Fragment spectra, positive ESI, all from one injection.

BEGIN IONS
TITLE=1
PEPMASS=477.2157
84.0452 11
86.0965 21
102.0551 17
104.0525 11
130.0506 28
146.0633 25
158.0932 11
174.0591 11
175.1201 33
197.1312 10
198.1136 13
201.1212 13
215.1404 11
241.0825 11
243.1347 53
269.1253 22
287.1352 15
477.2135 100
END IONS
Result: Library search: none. No confident formula. By mass alone: 130.0506 C5H8NO3+, 102.0551 C4H8NO2+, 86.0965 C5H12N+, 84.0452 C4H6NO+. Often a marker: 86.0965 (leucine or isoleucine immonium), 84.0452 (glutamate or glutamine fragment); isomers are possible. RT = 0.9 min

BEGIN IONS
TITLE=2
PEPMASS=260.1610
72.0802 8 C4H10N+
83.0607 36 C4H7N2+
84.0448 100 C4H6NO+
84.0808 37 C5H10N+
86.0973 82 C5H12N+
101.0710 14 C4H9N2O+
116.0716 9 C5H10NO2+
129.0663 30 C5H9N2O2+
129.1008 29
130.0868 51 C6H12NO2+
132.1036 33
136.0741 8
147.1123 20 C6H15N2O2+
175.1195 15
196.1454 35 C10H18N3O+ (CH2O2 + H2O lost)
197.1292 42 C10H17N2O2+ (CH5NO2 lost)
242.1509 63 C11H20N3O3+ (H2O lost)
243.1344 10 C11H19N2O4+ (NH3 lost)
END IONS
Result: Tentatively Gln-Leu, CC(C)CC(NC(=O)C(N)CCC(N)=O)C(=O)O or a related isomer (C11H21N3O4, [M+H]+). Class: Carboxylic acids and derivatives. RT = 0.6 min.
Structure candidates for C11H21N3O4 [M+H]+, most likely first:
Gln-Leu, CC(C)CC(NC(=O)C(N)CCC(N)=O)C(=O)O 51%
Gln-Ile, CCC(C)C(NC(=O)C(N)CCC(N)=O)C(=O)O 5%
none of these 44%

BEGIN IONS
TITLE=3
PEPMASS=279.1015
61.0122 6
84.0451 74 C4H6NO+
87.0261 6 C4H7S+
102.0551 15 C4H8NO2+
103.0544 4 C8H7+
104.0531 51 C4H10NS+
120.0809 38
122.0603 11 C7H8NO+
130.0499 18 C5H8NO3+
131.0170 6 C5H7O2S+
133.0321 100 C5H9O2S+
134.0341 4
140.0340 4 C6H6NO3+
142.0512 4
150.0586 33 C5H12NO2S+
168.0659 41 C8H10NO3+
170.0636 8 C8H12NOS+
216.0693 10 C9H14NO3S+ (CH5NO2 lost)
END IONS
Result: [M+H]+ of C10H18N2O5S, probably gamma-Glutamylmethionine, CSCCC(NC(=O)CCC(N)C(=O)O)C(=O)O. Class: Carboxylic acids and derivatives. RT = 0.5 min.
Structure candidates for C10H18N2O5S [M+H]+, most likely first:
gamma-Glutamylmethionine, CSCCC(NC(=O)CCC(N)C(=O)O)C(=O)O 78%
none of these 22%

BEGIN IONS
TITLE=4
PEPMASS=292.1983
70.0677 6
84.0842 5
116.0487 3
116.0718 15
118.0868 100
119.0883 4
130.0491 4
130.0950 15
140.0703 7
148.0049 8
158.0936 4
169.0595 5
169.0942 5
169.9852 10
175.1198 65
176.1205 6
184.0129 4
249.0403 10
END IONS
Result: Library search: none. No confident formula. By mass alone: 118.0868 C5H12NO2+. RT = 0.2 min

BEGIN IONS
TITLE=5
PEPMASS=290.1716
84.0451 6 C4H6NO+
84.0804 6 C5H10N+
86.0972 66 C5H12N+
120.0808 13
128.1069 16 C7H14NO+
130.0653 26 C9H8N+
130.0866 11 C6H12NO2+
132.0813 47 C9H10N+
136.0748 6
142.0664 14 C10H8N+
143.1188 18 C7H15N2O+
144.0808 25 C10H10N+
159.0923 100 C10H11N2+
160.0962 11
170.0605 17
173.1291 79 C8H17N2O2+
175.1201 12
203.1403 7 C9H19N2O3+ (C3H5NO2 lost)
END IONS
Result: Ion formula probably C12H24N3O5+. RT = 0.7 min

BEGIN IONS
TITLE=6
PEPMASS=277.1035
84.0449 100 C4H6NO+
84.0819 2
85.0284 5 C4H5O2+
85.0489 2
102.0554 27 C4H8NO2+
116.0714 2
122.0607 4 C7H8NO+
130.0502 69 C5H8NO3+
131.0525 4
147.0755 3
148.0602 21 C5H10NO4+
150.0552 3
168.0655 42 C8H10NO3+
169.0694 3
196.0600 9 C9H10NO4+ (CH7NO3 lost)
214.0719 9 C9H12NO5+ (CH5NO2 lost)
242.0651 3
260.0761 6 C10H14NO7+ (NH3 lost)
END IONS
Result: [M+H]+ of C10H16N2O7, probably .gamma.-Glutamyl-L-glutamic Acid, NC(CCC(=O)NC(CCC(=O)O)C(=O)O)C(=O)O. Class: Carboxylic acids and derivatives. RT = 0.3 min.
Structure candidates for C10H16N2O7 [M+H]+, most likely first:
.gamma.-Glutamyl-L-glutamic Acid, NC(CCC(=O)NC(CCC(=O)O)C(=O)O)C(=O)O 81%
Glu-glu, NC(CCC(=O)O)C(=O)NC(CCC(=O)O)C(=O)O 5%
none of these 14%

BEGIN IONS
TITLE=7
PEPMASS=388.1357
84.0452 37 C4H6NO+
86.0966 25 C5H12N+
102.0551 36 C4H8NO2+
127.0873 20 C6H11N2O+
129.1021 21
130.0506 89 C5H8NO3+
141.1023 36 C7H13N2O+
147.1134 20 C6H15N2O2+
168.0654 53 C8H10NO3+
169.0955 22
173.0920 100 C7H13N2O3+
173.1290 20 C8H17N2O2+
186.1248 41 C8H16N3O2+
195.0776 29 C9H11N2O3+
196.0613 22 C9H10NO4+
201.1238 27 C9H17N2O3+
241.0828 31 C10H13N2O5+
259.0930 38 C10H15N2O6+
END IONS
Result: Ion formula probably C15H22N3O9+. RT = 0.5 min

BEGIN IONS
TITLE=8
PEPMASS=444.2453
72.0814 14 C4H10N+
84.0448 16 C4H6NO+
86.0969 13 C5H12N+
110.0713 10 C5H8N3+
129.1034 16
140.0719 12 C7H10NO2+
141.1012 17
157.0975 10 C7H13N2O2+
167.0842 14
169.0985 13 C8H13N2O2+
185.0955 13
187.0727 13 C7H11N2O4+
187.1063 16
200.1420 11
201.1236 11 C9H17N2O3+
203.1037 100 C8H15N2O4+
215.1400 68 C10H19N2O3+
216.1438 10
END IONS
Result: Ion formula probably C19H34N5O7+. This spectrum alone may not be enough to confirm it. RT = 0.9 min

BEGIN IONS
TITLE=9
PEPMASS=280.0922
84.0815 5 C5H10N+
104.1068 29 C5H14NO+
118.0860 5 C5H12NO2+
132.0763 9
154.0453 5
155.0418 6
166.0061 7
184.0118 12
214.0061 13
221.0177 100 C5H11NaO6P+ (C3H9N lost)
END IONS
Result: [M+Na]+ of C8H20NO6P; best candidate, uncertain: Glycero-3-phosphocholine, C[N+](C)(C)CCOP(=O)([O-])OCC(O)CO. RT = 0.2 min.
Structure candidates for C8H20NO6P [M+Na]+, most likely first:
Glycero-3-phosphocholine, C[N+](C)(C)CCOP(=O)([O-])OCC(O)CO 62%
beta-glycerylphosphocholine, C[N+](C)(C)CCOP(=O)([O-])OC(CO)CO 8%
none of these 30%

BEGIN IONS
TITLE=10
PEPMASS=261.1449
70.0654 14 C4H8N+
72.0807 20 C4H10N+
84.0442 37 C4H6NO+
84.0816 84 C5H10N+
85.0296 20 C4H5O2+
86.0964 37 C5H12N+
102.0569 15
104.0532 18
110.0709 15
116.0711 30 C5H10NO2+
120.0816 30
129.1021 61
130.0863 100 C6H12NO2+
142.0862 14 C7H12NO2+
147.1130 36 C6H15N2O2+
175.1186 21
200.1301 17
204.1331 20
END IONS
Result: C11H21N2O5+; most likely C11H20N2O5 as [M+H]+. No structure assigned. Class: Carboxylic acids and derivatives. RT = 0.4 min.
Structure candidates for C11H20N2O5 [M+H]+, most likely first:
6-amino-2-(4-carboxybutanoylamino)hexanoic acid, NCCCCC(NC(=O)CCCC(=O)O)C(=O)O 15%
Glu-Leu, CC(C)CC(NC(=O)C(N)CCC(=O)O)C(=O)O 3%
none of these 82%

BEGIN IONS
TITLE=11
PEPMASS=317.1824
72.0812 91 C4H10N+
84.0452 100 C4H6NO+
86.0972 30 C5H12N+
116.0708 22 C5H10NO2+
118.0860 35 C5H12NO2+
129.1030 38
130.0498 80 C5H8NO3+
130.0859 19 C6H12NO2+
137.1073 18 C8H13N2+
138.0920 22 C8H12NO+
143.1173 42 C7H15N2O+
154.0974 45 C7H12N3O+
155.0818 68 C7H11N2O2+
156.0689 25 C10H8N2+•
183.1136 45 C9H15N2O2+
184.0990 27 C12H12N2+•
189.1241 37 C8H17N2O3+
229.1190 32 C10H17N2O4+ (C3H8N2O lost)
END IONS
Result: Tentatively Gln-Ala-Val, CC(NC(=O)C(N)CCC(N)=O)C(=O)NC(C(=O)O)C(C)C or a related isomer (C13H24N4O5, [M+H]+). RT = 0.5 min.
Structure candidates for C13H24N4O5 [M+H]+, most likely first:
Gln-Ala-Val, CC(NC(=O)C(N)CCC(N)=O)C(=O)NC(C(=O)O)C(C)C 54%
none of these 46%

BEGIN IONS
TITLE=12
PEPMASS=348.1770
84.0447 29 C4H6NO+
86.0969 100 C5H12N+
102.0561 14 C4H8NO2+
129.1032 14
130.0510 15 C5H8NO3+
130.0867 22 C6H12NO2+
140.0704 24 C7H10NO2+
141.1034 23 C7H13N2O+
143.1185 26 C7H15N2O+
155.1178 18 C8H15N2O+
156.1019 30 C8H14NO2+
173.1279 50 C8H17N2O2+
183.1126 34 C9H15N2O2+
186.1120 16 C9H16NO3+
200.1385 13 C9H18N3O2+
201.1238 75 C9H17N2O3+
203.1025 40 C8H15N2O4+
229.1204 16 C10H17N2O4+
END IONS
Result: Ion formula probably C14H26N3O7+. RT = 0.6 min.
Structure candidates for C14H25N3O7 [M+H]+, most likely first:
Leu-Asp-Thr, CC(C)CC(N)C(=O)NC(CC(=O)O)C(=O)NC(C(=O)O)C(C)O 5%
Ile-Asp-Thr, CCC(C)C(N)C(=O)NC(CC(=O)O)C(=O)NC(C(=O)O)C(C)O 5%
Leu-Ser-Glu, CC(C)CC(N)C(=O)NC(CO)C(=O)NC(CCC(=O)O)C(=O)O 4%
Ser-Ile-Glu, CCC(C)C(NC(=O)C(N)CO)C(=O)NC(CCC(=O)O)C(=O)O 4%
Ser-Leu-Glu, CC(C)CC(NC(=O)C(N)CO)C(=O)NC(CCC(=O)O)C(=O)O 4%
none of these 78%

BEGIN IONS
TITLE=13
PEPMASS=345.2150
72.0816 17 C4H10N+
83.0624 12
84.0446 23 C4H6NO+
86.0973 17 C5H12N+
101.0717 12 C4H9N2O+
126.0556 21 C6H8NO2+
129.0662 27 C5H9N2O2+
129.1029 18
138.0913 28 C8H12NO+
144.0653 38 C6H10NO3+
155.1190 22 C8H15N2O+
171.0770 15 C7H11N2O3+
182.1292 93 C9H16N3O+
183.1134 100 C9H15N2O2+
184.1152 12
189.0867 24 C7H13N2O4+
200.1385 28 C9H18N3O2+
210.1246 12 C10H16N3O2+
END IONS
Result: Tentatively Gln-Val-Val, CC(C)C(NC(=O)C(NC(=O)C(N)CCC(N)=O)C(C)C)C(=O)O or a related isomer (C15H28N4O5, [M+H]+). RT = 0.9 min.
Structure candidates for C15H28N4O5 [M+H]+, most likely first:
Gln-Val-Val, CC(C)C(NC(=O)C(NC(=O)C(N)CCC(N)=O)C(C)C)C(=O)O 39%
none of these 61%

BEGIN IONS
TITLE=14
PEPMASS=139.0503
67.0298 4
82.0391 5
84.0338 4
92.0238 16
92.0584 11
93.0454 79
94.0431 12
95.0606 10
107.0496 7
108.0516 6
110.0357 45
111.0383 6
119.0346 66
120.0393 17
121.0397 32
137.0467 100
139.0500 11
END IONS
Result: [M+H]+ of C6H6N2O2, probably Urocanic acid, O=C(O)C=Cc1cnc[nH]1. Much of the strong signal is not assigned to this ion. RT = 0.3 min

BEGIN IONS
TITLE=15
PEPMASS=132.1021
69.0712 17
70.0669 3
73.0657 2
86.0968 100 C5H12N+ (CH2O2 lost)
87.1004 10
END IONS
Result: Tentatively Leucine, CC(C)CC(N)C(=O)O or a related isomer (C6H13NO2, [M+H]+). Class: Carboxylic acids and derivatives. RT = 0.3 min.
Structure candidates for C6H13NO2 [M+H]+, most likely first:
Leucine, CC(C)CC(N)C(=O)O 62%
Isoleucine, CCC(C)C(N)C(=O)O 5%
none of these 33%

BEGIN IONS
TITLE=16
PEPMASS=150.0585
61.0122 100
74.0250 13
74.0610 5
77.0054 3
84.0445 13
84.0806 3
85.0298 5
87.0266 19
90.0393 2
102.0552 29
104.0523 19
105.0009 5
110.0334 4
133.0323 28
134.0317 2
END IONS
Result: C5H11NO2S, seen as [M+H]+; assigned to Methionine, CSCCC(N)C(=O)O. RT = 0.3 min

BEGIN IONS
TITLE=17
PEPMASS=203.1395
61.0134 8
69.0719 6
70.0665 16
72.0831 6
84.0437 9 C4H6NO+
84.0806 10 C5H10N+
86.0974 100 C5H12N+
110.0241 11 C5H4NO2+ (C4H15NO lost)
112.0873 7
113.1086 5 C6H13N2+ (C3H6O3 lost)
116.0692 13
120.0803 13
124.0378 5
130.0653 25
130.0873 13 C6H12NO2+ (C3H7NO lost)
157.0773 13
158.0932 7
175.1199 28
END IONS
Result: C9H19N2O3+; most likely C9H18N2O3 as [M+H]+. No structure assigned. Class: Carboxylic acids and derivatives. RT = 0.4 min.
Structure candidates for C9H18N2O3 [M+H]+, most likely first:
Leu-ala, CC(C)CC(N)C(=O)NC(C)C(=O)O 13%
H-ile-ala-oh, CCC(C)C(N)C(=O)NC(C)C(=O)O 7%
Ala-Ile, CCC(C)C(NC(=O)C(C)N)C(=O)O 3%
none of these 77%

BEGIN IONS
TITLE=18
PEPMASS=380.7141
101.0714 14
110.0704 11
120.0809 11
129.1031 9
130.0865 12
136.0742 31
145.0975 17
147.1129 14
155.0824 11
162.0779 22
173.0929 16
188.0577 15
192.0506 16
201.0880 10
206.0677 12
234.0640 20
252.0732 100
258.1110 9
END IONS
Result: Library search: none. No confident formula. By mass alone: 147.1129 C6H15N2O2+, 101.0714 C4H9N2O+. RT = 0.7 min

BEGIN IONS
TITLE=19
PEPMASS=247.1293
72.0815 34 C4H10N+
84.0449 100 C4H6NO+
84.0811 10 C5H10N+
85.0475 4
102.0552 7 C4H8NO2+
118.0867 18 C5H12NO2+
129.1023 7
130.0502 24 C5H8NO3+
130.0848 6
137.1078 5 C8H13N2+
138.0924 10 C8H12NO+
147.1133 4 C6H15N2O2+
156.1020 30 C8H14NO2+ (C2H5NO3 lost)
175.1174 5
183.1135 6 C9H15N2O2+ (CH2O2 + H2O lost)
184.0972 80 C9H14NO3+ (CH5NO2 lost)
185.1003 5
230.1038 9 C10H16NO5+ (NH3 lost)
END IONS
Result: [M+H]+ of C10H18N2O5; best candidate, uncertain: gamma-glutamylvaline, CC(C)C(NC(=O)CCC(N)C(=O)O)C(=O)O. Class: Carboxylic acids and derivatives. RT = 0.5 min.
Structure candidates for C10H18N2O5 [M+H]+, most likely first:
gamma-glutamylvaline, CC(C)C(NC(=O)CCC(N)C(=O)O)C(=O)O 55%
2-amino-5-[[(1S)-1-carboxybutyl]amino]-5-oxopentanoic acid, CCCC(NC(=O)CCC(N)C(=O)O)C(=O)O 4%
H-glu-val-oh, CC(C)C(NC(=O)C(N)CCC(=O)O)C(=O)O 3%
none of these 38%

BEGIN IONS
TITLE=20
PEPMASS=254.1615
98.0610 8 C5H8NO+
103.0544 3
110.0713 5 C5H8N3+
120.0813 13
121.0836 2
122.0958 2
125.0711 20 C6H9N2O+
136.0757 5 C8H10NO+
167.1184 26 C9H15N2O+ (C2H5N3O lost)
168.1213 3
194.1282 4 C10H16N3O+ (CH4N2O lost)
195.1133 100 C10H15N2O2+ (CH5N3 lost)
196.1163 7
254.1621 9 C11H20N5O2+ (precursor)
END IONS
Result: Tentatively Verpacamide A, NC(N)=NCCCC1NC(=O)C2CCCN2C1=O or a related isomer (C11H19N5O2, [M+H]+). Class: Carboxylic acids and derivatives. RT = 0.4 min.
Structure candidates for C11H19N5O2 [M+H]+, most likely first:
Verpacamide A, NC(N)=NCCCC1NC(=O)C2CCCN2C1=O 70%
none of these 30%

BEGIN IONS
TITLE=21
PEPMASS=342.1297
70.0656 25 C4H8N+
84.0445 22 C4H6NO+
88.0392 12 C3H6NO2+
110.0708 14 C5H8N3+
116.0713 100 C5H10NO2+
120.0816 15
130.0654 11 C9H8N+
139.0515 21 C6H7N2O2+
144.0809 11 C10H10N+
155.0806 14
171.0760 13 C7H11N2O3+
181.0615 69 C8H9N2O3+
181.0975 65 C9H13N2O2+
196.0617 37 C9H10NO4+
209.0924 23 C10H13N2O3+
215.1399 42
278.1005 29 C9H16N3O7+ (C5H4 lost)
306.0996 11
END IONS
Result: C14H20N3O7+; most likely C14H19N3O7 as [M+H]+. No structure assigned. RT = 0.6 min.
Structure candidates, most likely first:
O=C(O)CC(NC(=O)C1CCC(=O)N1)C(=O)N1CCCC1C(=O)O as [M+H]+ (in silico) 15%
Glu-Asp-Pro, NC(CCC(=O)O)C(=O)NC(CC(=O)O)C(=O)N1CCCC1C(=O)O as [M+H-H2O]+ 5%
none of these 80%

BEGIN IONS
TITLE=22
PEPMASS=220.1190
70.0670 5
84.0816 5 C5H10N+
86.0966 4
91.0536 3
93.0715 4
103.0548 30 C8H7+
110.0718 17
119.0471 2
120.0810 100
122.0714 3
124.0776 5
129.1011 3
130.0683 2
130.0874 3
136.0759 5 C8H10NO+ (CH8O4 lost)
147.1125 4
156.0762 5
END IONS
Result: Tentatively pantothenic acid, CC(C)(CO)C(O)C(=O)NCCC(=O)O or a related isomer (C9H17NO5, [M+H]+). RT = 0.7 min.
Structure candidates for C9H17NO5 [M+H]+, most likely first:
pantothenic acid, CC(C)(CO)C(O)C(=O)NCCC(=O)O 37%
none of these 63%

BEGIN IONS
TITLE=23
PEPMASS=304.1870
74.0612 24 C3H8NO+
84.0440 12 C4H6NO+
86.0973 86 C5H12N+
101.0714 13 C4H9N2O+
116.0714 13 C5H10NO2+
129.1021 18
130.0868 13 C6H12NO2+
142.1233 39 C8H16NO+
143.1191 16 C7H15N2O+
158.0942 12
173.0915 13 C7H13N2O3+
173.1294 12 C8H17N2O2+
175.1179 13
187.1445 100 C9H19N2O2+
188.1473 10
191.1028 33 C7H15N2O4+
204.1351 17 C8H18N3O3+
215.1395 11 C10H19N2O3+ (C3H7NO2 lost)
END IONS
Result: Tentatively Thr-Ala-Ile, CCC(C)C(NC(=O)C(C)NC(=O)C(N)C(C)O)C(=O)O or a related isomer (C13H25N3O5, [M+H]+). RT = 0.7 min

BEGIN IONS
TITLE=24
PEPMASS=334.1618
84.0445 20 C4H6NO+
86.0970 17 C5H12N+
102.0558 37 C4H8NO2+
104.0523 12
118.0866 27 C5H12NO2+
126.0551 76 C6H8NO2+
129.0651 10 C5H9N2O2+
130.0500 13 C5H8NO3+
141.1024 15 C7H13N2O+
144.0659 56 C6H10NO3+
154.0500 39 C7H8NO3+
156.1006 13
171.0769 48 C7H11N2O3+
183.1132 41 C9H15N2O2+
189.0878 100 C7H13N2O4+
201.1246 49 C9H17N2O3+
217.0826 11 C8H13N2O5+
229.1192 19 C10H17N2O4+
END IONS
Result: Tentatively Ser-Glu-Val, CC(C)C(NC(=O)C(CCC(=O)O)NC(=O)C(N)CO)C(=O)O or a related isomer (C13H23N3O7, [M+H]+). RT = 0.5 min.
Structure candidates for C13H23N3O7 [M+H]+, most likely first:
Ser-Glu-Val, CC(C)C(NC(=O)C(CCC(=O)O)NC(=O)C(N)CO)C(=O)O 57%
Glu-Ser-Val, CC(C)C(NC(=O)C(CO)NC(=O)C(N)CCC(=O)O)C(=O)O 4%
none of these 39%

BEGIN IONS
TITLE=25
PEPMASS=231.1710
70.0659 44 C4H8N+
72.0816 100 C4H10N+
83.0596 9 C4H7N2+
84.0443 12 C4H6NO+
84.0813 43 C5H10N+
86.0968 89 C5H12N+
110.0714 62
113.0728 8
116.0706 25 C5H10NO2+
129.1013 11
130.0876 33 C6H12NO2+
132.1020 24 C6H14NO2+ (C5H9NO lost)
141.1050 9
148.0875 7
158.0928 9
167.0948 9
175.1206 22
195.0863 7
END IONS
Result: Tentatively H-Ile-Val-OH, CCC(C)C(N)C(=O)NC(C(=O)O)C(C)C or a related isomer (C11H22N2O3, [M+H]+). Class: Carboxylic acids and derivatives. This scan alone may not settle the call. RT = 0.9 min.
Structure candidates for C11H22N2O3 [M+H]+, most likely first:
H-Ile-Val-OH, CCC(C)C(N)C(=O)NC(C(=O)O)C(C)C 10%
Leucylvaline, CC(C)CC(N)C(=O)NC(C(=O)O)C(C)C 8%
none of these 82%

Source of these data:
Species: Mus musculus
Mass spectrometer: impact
Preparation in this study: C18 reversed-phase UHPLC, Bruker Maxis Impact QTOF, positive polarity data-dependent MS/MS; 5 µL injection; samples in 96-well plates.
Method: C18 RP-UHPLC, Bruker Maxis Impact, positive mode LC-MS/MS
Tags: GNPS, Metabolomics, mus musculus
